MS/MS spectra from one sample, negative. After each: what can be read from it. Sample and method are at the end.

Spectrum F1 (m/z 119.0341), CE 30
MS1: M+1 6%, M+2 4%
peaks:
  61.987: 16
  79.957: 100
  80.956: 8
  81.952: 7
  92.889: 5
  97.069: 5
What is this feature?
Best ion formula, uncertain: C4H7O4-. Some main peaks are unassigned, so the spectrum may be mixed. Retention time: 2.9 min.

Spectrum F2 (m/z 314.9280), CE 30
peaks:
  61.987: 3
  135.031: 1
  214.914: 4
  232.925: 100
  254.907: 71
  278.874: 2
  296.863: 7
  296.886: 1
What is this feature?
Likely inorganic or metal-containing ion. Confidence 0.80. Retention time: 2.9 min.

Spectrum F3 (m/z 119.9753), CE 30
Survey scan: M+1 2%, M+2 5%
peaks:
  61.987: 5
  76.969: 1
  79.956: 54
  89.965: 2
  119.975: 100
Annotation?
Likely formula C2H3NO3S ([M-H]-, ion C2H2NO3S-). Confidence 0.84. Retention time: 2.9 min.
Peak formulas, by exact mass: 89.965: CNO2S-; 119.975: C2H2NO3S- (precursor)
Chance of each structure for C2H3NO3S [M-H]-: cyanomethanesulfonic acid, N#CCS(=O)(=O)O, p=0.11; oxirene-2-sulfonamide, NS(=O)(=O)C1=CO1, p=0.04; not listed, p=0.85

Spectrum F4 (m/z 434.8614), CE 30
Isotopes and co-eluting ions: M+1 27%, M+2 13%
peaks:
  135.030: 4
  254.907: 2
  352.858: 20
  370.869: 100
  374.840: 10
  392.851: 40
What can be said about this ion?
Likely inorganic or metal-containing ion. Confidence 0.80. Retention time: 2.9 min.

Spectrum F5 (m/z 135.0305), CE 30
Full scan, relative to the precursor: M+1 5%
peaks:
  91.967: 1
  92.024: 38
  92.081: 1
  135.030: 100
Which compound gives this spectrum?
Composition C5H3N4O-; not identified further. This scan alone may not settle the call. Confidence 0.97. Retention time: 2.9 min.
Peak formulas, by exact mass: 92.024: C4H2N3-; 135.030: C5H3N4O- (precursor)

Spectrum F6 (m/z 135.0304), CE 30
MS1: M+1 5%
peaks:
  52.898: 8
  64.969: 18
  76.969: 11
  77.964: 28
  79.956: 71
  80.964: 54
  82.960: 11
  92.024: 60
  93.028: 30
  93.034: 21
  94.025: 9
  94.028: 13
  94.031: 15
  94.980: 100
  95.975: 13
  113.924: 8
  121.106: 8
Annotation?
Composition C5H3N4O-; not identified further. Some main peaks are unassigned, so the spectrum may be mixed. Retention time: 2.9 min.

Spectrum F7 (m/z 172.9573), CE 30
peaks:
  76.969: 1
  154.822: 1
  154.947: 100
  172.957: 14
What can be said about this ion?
Likely inorganic or metal-containing ion. This scan alone may not settle the call. Confidence 0.78. Retention time: 2.9 min.

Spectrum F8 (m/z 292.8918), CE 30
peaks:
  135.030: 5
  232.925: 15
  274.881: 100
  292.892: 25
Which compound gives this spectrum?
Best ion formula, uncertain: C5H3Cl2O8S-. Confidence 0.69. Retention time: 2.9 min.
Peak formulas, by exact mass: 232.925: C4H3Cl2O7-; 274.881: C5HCl2O7S-; 292.892: C5H3Cl2O8S- (precursor)

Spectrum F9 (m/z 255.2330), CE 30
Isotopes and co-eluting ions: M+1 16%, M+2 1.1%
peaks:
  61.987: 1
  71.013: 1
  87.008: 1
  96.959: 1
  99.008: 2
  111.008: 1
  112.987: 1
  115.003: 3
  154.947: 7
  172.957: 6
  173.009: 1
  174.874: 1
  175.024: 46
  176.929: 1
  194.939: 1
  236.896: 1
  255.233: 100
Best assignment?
Best ion formula, uncertain: C16H31O2-. This scan alone may not settle the call. Retention time: 2.9 min.

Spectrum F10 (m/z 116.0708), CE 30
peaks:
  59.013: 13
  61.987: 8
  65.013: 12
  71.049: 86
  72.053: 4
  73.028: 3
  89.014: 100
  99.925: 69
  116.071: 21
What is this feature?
Composition C5H10NO2-; not identified further. The spectrum may be mixed. Retention time: 2.9 min.

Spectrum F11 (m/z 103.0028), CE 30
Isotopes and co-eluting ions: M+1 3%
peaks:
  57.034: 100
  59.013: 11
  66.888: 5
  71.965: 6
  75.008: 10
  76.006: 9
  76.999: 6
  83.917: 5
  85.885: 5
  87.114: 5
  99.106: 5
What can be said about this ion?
Mass differences fit CO to 75.008, CO2 to 59.013. No confident formula. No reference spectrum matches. Retention time: 2.9 min.

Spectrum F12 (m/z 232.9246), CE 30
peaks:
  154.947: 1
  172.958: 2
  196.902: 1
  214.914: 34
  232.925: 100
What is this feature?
Likely inorganic or metal-containing ion. Confidence 0.80. Retention time: 2.9 min.

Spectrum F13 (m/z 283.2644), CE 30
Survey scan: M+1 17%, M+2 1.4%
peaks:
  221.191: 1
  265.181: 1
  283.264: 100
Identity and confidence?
Composition C18H35O2-; not identified further. Retention time: 2.9 min.

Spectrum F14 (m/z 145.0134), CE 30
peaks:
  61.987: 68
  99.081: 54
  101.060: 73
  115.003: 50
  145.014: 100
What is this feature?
Best ion formula, uncertain: C5H5O5-. This scan alone may not settle the call. The spectrum may be mixed. Retention time: 3.0 min.

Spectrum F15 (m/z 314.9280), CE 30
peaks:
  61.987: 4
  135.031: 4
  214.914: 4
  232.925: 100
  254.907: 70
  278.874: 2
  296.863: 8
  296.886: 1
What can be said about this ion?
Likely inorganic or metal-containing ion. Confidence 0.80. Retention time: 3.0 min.

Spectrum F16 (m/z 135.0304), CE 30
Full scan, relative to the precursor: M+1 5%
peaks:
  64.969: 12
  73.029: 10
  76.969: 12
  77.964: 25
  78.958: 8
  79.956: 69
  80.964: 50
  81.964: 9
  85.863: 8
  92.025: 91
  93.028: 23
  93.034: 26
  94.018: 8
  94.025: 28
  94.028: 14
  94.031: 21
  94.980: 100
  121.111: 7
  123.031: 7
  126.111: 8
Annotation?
Composition C5H3N4O-; not identified further. Some main peaks are unassigned, so the spectrum may be mixed. Retention time: 3.0 min.

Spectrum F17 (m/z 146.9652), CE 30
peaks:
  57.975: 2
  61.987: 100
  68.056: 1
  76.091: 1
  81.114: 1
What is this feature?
Likely inorganic or metal-containing ion. Confidence 0.65. Retention time: 3.0 min.

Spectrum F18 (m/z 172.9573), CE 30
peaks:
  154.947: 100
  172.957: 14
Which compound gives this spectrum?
Likely inorganic or metal-containing ion. This scan alone may not settle the call. Confidence 0.78. Retention time: 3.0 min.

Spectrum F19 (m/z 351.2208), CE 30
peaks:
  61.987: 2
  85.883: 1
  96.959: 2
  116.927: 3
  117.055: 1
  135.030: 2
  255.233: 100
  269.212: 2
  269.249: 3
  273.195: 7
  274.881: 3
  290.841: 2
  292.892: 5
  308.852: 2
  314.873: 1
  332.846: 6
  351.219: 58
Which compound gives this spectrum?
Ranked ion formulas (unconfirmed): C17H35O5S- 0.54. The first would be C17H36O5S as [M-H]-. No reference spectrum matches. Retention time: 3.0 min.

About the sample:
Source: Mus musculus
Acquired on: Thermo Q Exactive HF-X Orbitrap
Preparation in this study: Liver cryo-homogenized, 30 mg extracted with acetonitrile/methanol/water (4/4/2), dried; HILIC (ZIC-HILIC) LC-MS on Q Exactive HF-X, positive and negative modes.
Sample: treatment: fasting 18 h; method: HILIC negative mode; material: Liver; genotype: hepatic Pptc7 knockout; extract: acetonitrile/methanol/water 4/4/2
Dataset: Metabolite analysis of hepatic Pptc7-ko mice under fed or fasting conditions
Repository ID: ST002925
